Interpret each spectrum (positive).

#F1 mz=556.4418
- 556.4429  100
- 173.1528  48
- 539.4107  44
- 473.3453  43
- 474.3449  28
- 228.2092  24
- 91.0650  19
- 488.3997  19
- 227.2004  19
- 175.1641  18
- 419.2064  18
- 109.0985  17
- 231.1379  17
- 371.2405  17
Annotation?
Ion formula C28H62NO9+; adduct and structure open. A better scan would help confirm this. Retention time: 6.3 min.

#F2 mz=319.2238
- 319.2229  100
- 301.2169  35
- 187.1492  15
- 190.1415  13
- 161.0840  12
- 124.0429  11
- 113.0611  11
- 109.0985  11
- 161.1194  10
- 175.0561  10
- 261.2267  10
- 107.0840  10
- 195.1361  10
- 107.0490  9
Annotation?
Ion formula C18H32NaO3+; adduct and structure open. Another ion of the same compound would help confirm this. Retention time: 6.3 min.

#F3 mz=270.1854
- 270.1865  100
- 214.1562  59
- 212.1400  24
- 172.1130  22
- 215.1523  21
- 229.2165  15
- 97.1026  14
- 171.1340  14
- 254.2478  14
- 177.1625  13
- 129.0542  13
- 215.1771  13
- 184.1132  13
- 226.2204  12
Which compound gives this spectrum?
Tentative composition C18H24NO+. Some main peaks are unassigned, so the spectrum may be mixed. Retention time: 6.4 min.

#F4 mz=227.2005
- 209.1903  100 = C14H25O+ loss of H2O
- 135.1163  59
- 191.1793  56 = C14H23+ loss of 2 H2O
- 227.2010  53 = C14H27O2+ precursor
- 210.1982  33
- 149.1349  20
- 125.0962  20 = C8H13O+ loss of C6H14O
- 115.0767  19 = C6H11O2+ loss of C8H16
- 111.1130  19
- 192.1837  15
- 139.1168  14
- 121.1391  12
- 105.0291  11
- 109.0996  11 = C8H13+ loss of C6H14O2
Best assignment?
Tentatively delta-Tetradecalactone, CCCCCCCCCC1CCCC(=O)O1 or a related isomer (C14H26O2, [M+H]+). Retention time: 6.5 min.
Candidates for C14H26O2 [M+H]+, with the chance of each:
36% delta-Tetradecalactone, CCCCCCCCCC1CCCC(=O)O1
7% gamma-Tetradecalactone, CCCCCCCCCCC1CCC(=O)O1
4% 8-heptyloxocan-2-one, CCCCCCCC1CCCCCC(=O)O1
53% other

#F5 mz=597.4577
- 173.1544  100 = C10H21O2+
- 115.1123  48 = C7H15O+
- 231.1946  45 = C13H27O3+
- 175.1366  16
- 233.1727  16 = C12H25O4+
- 289.2432  15
- 101.0968  11 = C6H13O+
- 309.2301  11 = C15H33O6+
- 174.1623  11
- 191.1646  11 = C10H23O3+
- 597.4606  10 = C31H65O10+ precursor
- 249.2081  8 = C13H29O4+
- 517.3638  8
- 304.2043  7
Which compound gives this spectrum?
Ion C31H65O10+, likely [M+H]+ of C31H64O10; structure open. Class: Organooxygen compounds. Retention time: 6.6 min.
Candidates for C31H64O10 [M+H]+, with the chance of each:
16% CCCCOC(C)COC(C)COC(C)COC(C)COC(C)COC(C)COC(C)COC(C)COC(C)CO
15% CCCCOCC(C)OCC(C)OCC(C)OCC(C)OCC(C)OCC(C)OCC(C)OCC(C)OCC(C)O
69% other

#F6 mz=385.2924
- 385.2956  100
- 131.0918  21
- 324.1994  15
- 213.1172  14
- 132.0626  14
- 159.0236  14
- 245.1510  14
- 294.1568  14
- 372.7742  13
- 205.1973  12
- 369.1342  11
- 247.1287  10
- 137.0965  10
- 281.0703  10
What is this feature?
Tentative composition C20H42NaO5+. Another ion of the same compound would help confirm this. Retention time: 6.6 min.

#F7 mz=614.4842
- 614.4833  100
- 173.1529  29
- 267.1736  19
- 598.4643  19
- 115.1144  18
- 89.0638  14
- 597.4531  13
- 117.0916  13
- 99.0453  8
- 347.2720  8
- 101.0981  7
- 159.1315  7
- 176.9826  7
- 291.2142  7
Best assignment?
Ion formula C31H68NO10+; adduct and structure open. A better scan would help confirm this. Retention time: 6.6 min.

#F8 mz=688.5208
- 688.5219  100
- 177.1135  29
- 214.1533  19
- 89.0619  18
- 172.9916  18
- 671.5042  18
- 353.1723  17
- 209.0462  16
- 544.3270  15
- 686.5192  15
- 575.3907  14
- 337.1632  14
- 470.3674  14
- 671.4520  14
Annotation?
Tentative composition C34H74NO12+. A better scan would help confirm this. Retention time: 6.6 min.

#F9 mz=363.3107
- 363.3107  100 = C20H43O5+ precursor
- 195.1207  64 = C8H19O5+ loss of C12H24
- 133.0852  57
- 89.0594  52
- 196.1280  20
- 177.1112  15
- 107.0634  10
- 301.2339  10
- 227.1226  9
- 133.1080  9
- 87.0374  9
- 111.1129  9
- 169.1946  9 = C12H25+ loss of C8H18O5
- 117.0684  8 = C9H9+
Annotation?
Tentatively 3,6,9,12-Tetraoxatetracosan-1-ol, CCCCCCCCCCCCOCCOCCOCCOCCO or a related isomer (C20H42O5, [M+H]+). Class: Organooxygen compounds. Retention time: 6.7 min.
Candidates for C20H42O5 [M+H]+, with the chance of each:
31% 3,6,9,12-Tetraoxatetracosan-1-ol, CCCCCCCCCCCCOCCOCCOCCOCCO
69% other

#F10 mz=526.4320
- 526.4284  100 = C27H60NO8+ precursor
- 509.4025  52 = C27H57O8+ loss of NH3
- 117.0900  35 = C6H13O2+
- 133.0854  30
- 271.2663  22 = C17H35O2+
- 327.2072  18
- 175.1358  16
- 105.0683  16 = C8H9+
- 233.1738  15 = C12H25O4+
- 511.4132  14
- 349.2535  13
- 444.3405  13
- 177.1116  12
- 409.2392  12
Identity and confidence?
Tentative composition C27H60NO8+. Class: Organooxygen compounds. A better scan would help confirm this. Retention time: 6.8 min.

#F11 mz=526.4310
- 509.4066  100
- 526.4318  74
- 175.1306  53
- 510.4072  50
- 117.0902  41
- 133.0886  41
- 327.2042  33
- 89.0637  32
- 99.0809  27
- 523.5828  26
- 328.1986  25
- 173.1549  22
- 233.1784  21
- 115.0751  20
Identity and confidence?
Tentative composition C27H60NO8+. A better scan would help confirm this. Retention time: 6.8 min.

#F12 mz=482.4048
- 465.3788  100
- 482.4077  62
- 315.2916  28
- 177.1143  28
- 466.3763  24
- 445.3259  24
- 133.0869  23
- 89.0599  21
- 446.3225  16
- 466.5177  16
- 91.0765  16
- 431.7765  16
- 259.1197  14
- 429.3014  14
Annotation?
Ion formula C25H56NO7+; adduct and structure open. A better scan would help confirm this. Retention time: 6.8 min.

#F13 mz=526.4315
- 509.4063  100 = C27H57O8+ loss of NH3
- 526.4321  81 = C27H60NO8+ precursor
- 115.1131  78 = C7H15O+
- 117.0913  61 = C6H13O2+
- 133.0866  54
- 175.1321  44 = C9H19O3+
- 173.1520  31 = C10H21O2+
- 327.1967  28
- 177.1110  27
- 524.3643  25
- 443.3291  24
- 97.1144  23
- 129.0180  23 = C5H5O4+
- 233.1776  22
Annotation?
Tentative composition C27H60NO8+. Class: Organooxygen compounds. A better scan would help confirm this. Retention time: 6.8 min.

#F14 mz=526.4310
- 327.2029  100 = C14H31O8+ loss of C13H29N
- 526.4331  92 = C27H60NO8+ precursor
- 509.4075  63 = C27H57O8+ loss of NH3
- 117.0915  39 = C6H13O2+
- 133.0856  30
- 175.1317  25 = C9H19O3+
- 328.2064  17
- 283.1762  16 = C12H27O7+
- 233.1774  15
- 510.4143  14
- 135.1033  14 = C6H15O3+
- 271.2606  13 = C17H35O2+
- 174.1568  12
- 113.0603  9 = C6H9O2+
Annotation?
Tentative composition C27H60NO8+. Another ion of the same compound would help confirm this. Retention time: 6.9 min.

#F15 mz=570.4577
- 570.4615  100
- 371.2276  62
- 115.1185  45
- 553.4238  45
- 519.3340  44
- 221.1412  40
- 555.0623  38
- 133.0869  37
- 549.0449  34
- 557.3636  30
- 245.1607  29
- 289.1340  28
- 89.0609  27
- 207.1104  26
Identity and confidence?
Ion formula C29H64NO9+; adduct and structure open. A better scan would help confirm this. Retention time: 6.9 min.

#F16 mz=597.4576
- 597.4559  100 = C31H65O10+ precursor
- 133.0861  80 = C6H13O3+
- 177.1115  40 = C8H17O4+
- 415.2560  30 = C18H39O10+ loss of C13H26
- 271.2630  24 = C17H35O2+
- 221.1392  22 = C10H21O5+
- 315.2914  19 = C19H39O3+
- 89.0600  17 = C4H9O2+
- 255.2297  16 = C16H31O2+
- 327.1987  12
- 371.2255  10 = C16H35O9+
- 87.0427  10 = C4H7O2+
- 179.1242  10
- 239.1568  9
Annotation?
Tentative composition C31H65O10+. Class: Organooxygen compounds. Retention time: 6.9 min.
Candidates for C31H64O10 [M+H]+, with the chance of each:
28% CCCCCCCCCCCCCOCCOCCOCCOCCOCCOCCOCCOCCOCCO
4% CCCCCCCC(CCCCC)OCCOCCOCCOCCOCCOCCOCCOCCOCCO
68% other

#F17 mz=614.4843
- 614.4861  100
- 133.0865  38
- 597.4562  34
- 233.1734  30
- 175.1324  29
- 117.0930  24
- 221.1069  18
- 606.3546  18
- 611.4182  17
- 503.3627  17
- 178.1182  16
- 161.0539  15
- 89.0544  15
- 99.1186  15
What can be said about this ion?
Ion formula C31H68NO10+; adduct and structure open. A better scan would help confirm this. Retention time: 7.0 min.

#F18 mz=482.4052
- 465.3796  100 = C25H53O7+ loss of NH3
- 482.4054  36 = C25H56NO7+ precursor
- 466.3803  32
- 133.0868  23
- 283.1740  19 = C12H27O7+ loss of C13H29N
- 177.1131  16
- 89.0600  11
- 271.2638  6
- 467.3877  5
- 239.1521  5
- 284.1784  5
- 480.2706  3
- 175.0985  3
- 107.0698  3
Best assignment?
Ion C25H56NO7+, likely [M+NH4]+ of C25H52O7; structure open. Class: Organooxygen compounds. Retention time: 7.0 min.
Candidates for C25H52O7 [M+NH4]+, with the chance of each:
33% CCCCCCCCCCCCCOCCOCCOCCOCCOCCOCCO
15% CC(C)CCCCCCCCCCOCCOCCOCCOCCOCCOCCO
52% other

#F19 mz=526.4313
- 175.1319  100 = C9H19O3+
- 117.0902  90 = C6H13O2+
- 233.1731  74 = C12H25O4+
- 115.1120  49 = C7H15O+
- 509.4057  45 = C27H57O8+ loss of NH3
- 403.2326  39
- 101.0939  26
- 234.1810  26
- 119.1225  24
- 510.4000  24 = C26H56NO8+ loss of CH4
- 291.2172  23
- 523.6011  23
- 526.4391  22
- 93.0696  21 = C7H9+
Annotation?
Tentative composition C27H60NO8+. A better scan would help confirm this. Retention time: 7.0 min.

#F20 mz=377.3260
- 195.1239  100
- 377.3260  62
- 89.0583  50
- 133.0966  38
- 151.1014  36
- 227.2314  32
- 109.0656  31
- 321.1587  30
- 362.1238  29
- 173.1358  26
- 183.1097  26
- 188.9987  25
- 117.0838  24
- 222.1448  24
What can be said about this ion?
Tentative composition C21H45O5+. A better scan would help confirm this. Some main peaks are unassigned, so the spectrum may be mixed. Retention time: 7.1 min.

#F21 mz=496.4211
- 479.3955  100 = C26H55O7+ loss of NH3
- 496.4211  58 = C26H58NO7+ precursor
- 480.3981  27
- 133.0858  21
- 283.1751  19 = C12H27O7+
- 177.1118  13
- 285.2757  10
- 481.4018  6
- 89.0601  5
- 141.1635  4 = C10H21+
- 239.1460  4
- 329.3029  4
- 241.2547  3
- 284.1788  3
Which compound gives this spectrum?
Tentatively 3,6,9,12,15,18-Hexaoxadotriacontan-1-ol, CCCCCCCCCCCCCCOCCOCCOCCOCCOCCOCCO or a related isomer (C26H54O7, [M+NH4]+). Class: Organooxygen compounds. Retention time: 7.3 min.
Candidates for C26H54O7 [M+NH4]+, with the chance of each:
66% 3,6,9,12,15,18-Hexaoxadotriacontan-1-ol, CCCCCCCCCCCCCCOCCOCCOCCOCCOCCOCCO
34% other

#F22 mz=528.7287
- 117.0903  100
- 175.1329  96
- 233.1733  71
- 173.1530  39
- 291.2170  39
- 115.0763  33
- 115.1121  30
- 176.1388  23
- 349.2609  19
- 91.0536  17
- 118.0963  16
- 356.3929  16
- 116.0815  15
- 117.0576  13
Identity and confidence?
Unassigned. Retention time: 7.4 min.

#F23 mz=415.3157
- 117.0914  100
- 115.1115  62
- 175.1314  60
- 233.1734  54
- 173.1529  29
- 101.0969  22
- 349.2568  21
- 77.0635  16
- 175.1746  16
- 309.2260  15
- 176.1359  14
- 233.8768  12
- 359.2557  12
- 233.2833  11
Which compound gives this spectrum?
Mass differences fit C4H8 to 359.2557. Retention time: 7.6 min.

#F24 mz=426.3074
- 173.1527  100 = C10H21O2+
- 115.1120  93 = C7H15O+
- 117.0905  79 = C6H13O2+
- 175.1332  64 = C9H19O3+
- 233.1735  60 = C12H25O4+ loss of C8H19NO4
- 81.0312  55
- 234.1775  20
- 251.1836  19 = C12H27O5+ loss of C8H17NO3
- 193.1389  17
- 135.0998  16 = C6H15O3+
- 291.2153  16 = C15H31O5+ loss of C5H13NO3
- 116.1161  16
- 231.1972  15 = C13H27O3+ loss of C7H17NO5
- 347.2806  14 = C19H39O5+ loss of CH5NO3
What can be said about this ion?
Tentative composition C20H44NO8+. Retention time: 7.6 min.

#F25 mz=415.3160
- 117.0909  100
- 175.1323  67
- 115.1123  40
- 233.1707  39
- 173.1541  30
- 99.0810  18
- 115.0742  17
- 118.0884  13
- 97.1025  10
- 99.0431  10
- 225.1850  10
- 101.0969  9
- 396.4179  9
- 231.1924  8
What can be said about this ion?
Tentative formulas, best first: C22H43N2O5+ (71% of fragment height). Low-mass fragments fit 97.1025 C7H13+. Retention time: 7.6 min.

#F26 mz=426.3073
- 117.0908  100 = C6H13O2+
- 173.1522  73 = C10H21O2+
- 233.1700  40
- 115.1118  40 = C7H15O+
- 176.1389  31
- 175.1326  30 = C9H19O3+
- 214.1531  28
- 81.0302  23
- 87.0455  21 = C4H7O2+
- 350.2693  21
- 390.2415  21
- 247.1692  19
- 387.2338  19
- 231.1928  18
Best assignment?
Tentative composition C20H44NO8+. A better scan would help confirm this. Retention time: 7.6 min.

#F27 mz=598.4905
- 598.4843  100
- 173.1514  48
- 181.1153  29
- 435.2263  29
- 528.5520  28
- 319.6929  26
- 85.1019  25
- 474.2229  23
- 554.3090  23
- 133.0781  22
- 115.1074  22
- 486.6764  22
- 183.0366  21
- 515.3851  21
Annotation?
Tentative composition C31H68NO9+. A better scan would help confirm this. Some main peaks are unassigned, so the spectrum may be mixed. Retention time: 7.7 min.

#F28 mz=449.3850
- 449.3820  100 = C25H53O6+ precursor
- 239.1492  52 = C10H23O6+
- 133.0865  45
- 177.1132  18
- 89.0600  17
- 299.2930  17 = C19H39O2+ loss of C6H14O4
- 240.1538  16
- 195.1195  16
- 97.1006  12 = C7H13+
- 151.0916  9
- 90.0682  8
- 134.0862  7
- 155.1790  7 = C11H23+
- 156.1890  7
Which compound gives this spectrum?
Tentatively CCCCCCCCCCCCCCCOCCOCCOCCOCCOCCO or a related isomer (C25H52O6, [M+H]+). Class: Organooxygen compounds. Retention time: 7.7 min.
Candidates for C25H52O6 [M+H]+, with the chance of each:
51% CCCCCCCCCCCCCCCOCCOCCOCCOCCOCCO
49% other

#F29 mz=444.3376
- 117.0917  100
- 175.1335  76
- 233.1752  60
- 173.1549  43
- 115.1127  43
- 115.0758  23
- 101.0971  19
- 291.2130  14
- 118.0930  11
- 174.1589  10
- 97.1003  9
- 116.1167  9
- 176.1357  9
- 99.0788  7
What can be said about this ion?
Low-mass fragments fit 97.1003 C7H13+. Retention time: 7.8 min.

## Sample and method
Sample origin: Homo sapiens
Instrument: maXis
Study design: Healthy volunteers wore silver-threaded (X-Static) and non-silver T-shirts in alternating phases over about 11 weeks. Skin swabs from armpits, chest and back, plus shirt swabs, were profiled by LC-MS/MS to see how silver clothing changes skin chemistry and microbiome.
Clinical group: healthy
Method: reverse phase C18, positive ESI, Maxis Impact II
Material: skin swab, chest
Time: Week 8
Project: Lululemon clothes study
MassIVE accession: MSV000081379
